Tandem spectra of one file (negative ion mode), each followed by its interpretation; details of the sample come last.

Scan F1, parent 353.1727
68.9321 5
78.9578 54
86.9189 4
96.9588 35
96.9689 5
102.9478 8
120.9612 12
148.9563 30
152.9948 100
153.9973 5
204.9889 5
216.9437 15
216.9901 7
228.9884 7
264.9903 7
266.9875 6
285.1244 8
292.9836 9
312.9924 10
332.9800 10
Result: Tentatively the lipid LPA 12:0 (C15H31O7P, [M-H]-). Confidence 0.60. The spectrum may be mixed. Observed at 7.7 min. Collision energy 40.
Annotated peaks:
285.1244 C14H22O4P-
152.9948 C3H6O5P-
96.9689 H2O4P-
78.9578 O3P-

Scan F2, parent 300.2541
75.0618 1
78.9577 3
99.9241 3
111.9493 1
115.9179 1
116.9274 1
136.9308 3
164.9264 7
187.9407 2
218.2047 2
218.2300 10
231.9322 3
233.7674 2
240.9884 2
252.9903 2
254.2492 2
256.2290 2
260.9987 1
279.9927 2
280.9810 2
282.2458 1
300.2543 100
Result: Best ion formula, uncertain: C17H34NO3-. This scan alone may not settle the call. Observed at 7.7 min. Collision energy 40.

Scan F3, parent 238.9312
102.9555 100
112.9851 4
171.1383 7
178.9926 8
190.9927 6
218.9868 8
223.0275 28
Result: Probably not a sample metabolite as such: salt cluster ion, C3H3O6ClNa3-. Confidence 0.93. Observed at 7.7 min. Collision energy 40.

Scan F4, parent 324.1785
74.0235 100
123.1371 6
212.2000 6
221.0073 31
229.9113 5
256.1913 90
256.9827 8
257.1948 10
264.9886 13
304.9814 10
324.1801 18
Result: Likely N-Lauroylglycine, CCCCCCCCCCCC(=O)NCC(=O)O or a close isomer (C14H27NO3, [M-H+HCOONa]-). Class: Carboxylic acids and derivatives. This ion alone may not settle the call. Confidence 0.71. Observed at 7.7 min. Collision energy 40.
Annotated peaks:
324.1801 precursor
256.1913 C14H26NO3-
212.2000 C13H26NO-
74.0235 C2H4NO2-

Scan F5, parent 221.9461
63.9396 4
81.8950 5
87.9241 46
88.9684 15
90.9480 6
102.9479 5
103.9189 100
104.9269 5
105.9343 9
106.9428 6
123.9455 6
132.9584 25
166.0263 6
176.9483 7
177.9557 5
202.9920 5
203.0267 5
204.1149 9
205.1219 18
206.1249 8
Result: Reads as inorganic or metal-containing ion. Confidence 0.80. Observed at 7.7 min. Collision energy 40.

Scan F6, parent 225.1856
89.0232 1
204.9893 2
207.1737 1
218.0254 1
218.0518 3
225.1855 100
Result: Best ion formula, uncertain: C14H25O2-. Observed at 7.7 min. Collision energy 40.

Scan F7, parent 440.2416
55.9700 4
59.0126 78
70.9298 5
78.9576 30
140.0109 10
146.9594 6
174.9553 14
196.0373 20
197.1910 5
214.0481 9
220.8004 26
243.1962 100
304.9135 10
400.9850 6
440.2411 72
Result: Best ion formula, uncertain: C19H39NO8P-. Confidence 0.68. Observed at 7.7 min. Collision energy 40.
Annotated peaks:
440.2411 precursor
243.1962 C14H27O3-
214.0481 C5H13NO6P-
197.1910 C13H25O-
196.0373 C5H11NO5P-
140.0109 C2H7NO4P-
78.9576 O3P-
59.0126 C2H3O2-

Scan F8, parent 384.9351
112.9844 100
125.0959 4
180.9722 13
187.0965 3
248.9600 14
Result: Probably not a sample metabolite as such: salt cluster ion, C6O6F9Na2-. Confidence 0.96. Observed at 7.7 min. Collision energy 40.

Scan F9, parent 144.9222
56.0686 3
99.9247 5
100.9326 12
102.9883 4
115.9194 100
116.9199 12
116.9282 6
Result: Reads as inorganic or metal-containing ion. Confidence 0.80. Observed at 7.7 min. Collision energy 40.

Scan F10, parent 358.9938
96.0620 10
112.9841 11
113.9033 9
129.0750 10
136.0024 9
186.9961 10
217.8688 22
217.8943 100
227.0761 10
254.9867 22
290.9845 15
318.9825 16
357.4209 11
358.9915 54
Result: Reads as inorganic or metal-containing ion. Confidence 0.65. Observed at 7.7 min. Collision energy 40.

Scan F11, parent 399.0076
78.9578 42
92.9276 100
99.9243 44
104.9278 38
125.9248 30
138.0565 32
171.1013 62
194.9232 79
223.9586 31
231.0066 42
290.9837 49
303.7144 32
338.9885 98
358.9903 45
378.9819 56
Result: Reads as inorganic or metal-containing ion. Confidence 0.65. The spectrum may be mixed. Observed at 7.7 min. Collision energy 40.

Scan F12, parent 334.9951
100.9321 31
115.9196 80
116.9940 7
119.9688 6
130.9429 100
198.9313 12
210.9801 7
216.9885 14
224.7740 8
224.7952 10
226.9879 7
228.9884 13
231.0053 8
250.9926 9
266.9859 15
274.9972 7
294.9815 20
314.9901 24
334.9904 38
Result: Reads as inorganic or metal-containing ion. Confidence 0.80. The spectrum may be mixed. Observed at 7.8 min. Collision energy 40.

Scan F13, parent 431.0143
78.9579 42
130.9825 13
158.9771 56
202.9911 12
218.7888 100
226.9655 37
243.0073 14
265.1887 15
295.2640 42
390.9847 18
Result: Reads as inorganic or metal-containing ion. Confidence 0.65. The spectrum may be mixed. Observed at 7.8 min. Collision energy 40.

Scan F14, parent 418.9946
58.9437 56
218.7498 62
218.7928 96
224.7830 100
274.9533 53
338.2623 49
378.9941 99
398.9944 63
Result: Reads as inorganic or metal-containing ion. Confidence 0.65. The spectrum may be mixed. Observed at 7.8 min. Collision energy 40.

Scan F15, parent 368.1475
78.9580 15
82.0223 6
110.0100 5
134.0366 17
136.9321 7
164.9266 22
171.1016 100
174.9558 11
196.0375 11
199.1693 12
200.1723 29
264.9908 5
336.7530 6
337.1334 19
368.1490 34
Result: Tentatively the lipid LPE 9:1;O (C14H28NO8P, [M-H]-). This scan alone may not settle the call. Confidence 0.51. Observed at 7.8 min. Collision energy 40.
Annotated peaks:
368.1490 precursor
199.1693 C12H23O2-
196.0375 C5H11NO5P-
171.1016 C9H15O3-
110.0100 CH4NO5-
78.9580 O3P-

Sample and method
Organism or sample type: Edwardsiella tarda
MS platform: Agilent 6470A
Sample: medium: M9 minimal medium; time: 5 h; treatment: control (no arginine); material: Bacterial cells; strain: ATCC 15947; sample source: Wild-type
Dataset: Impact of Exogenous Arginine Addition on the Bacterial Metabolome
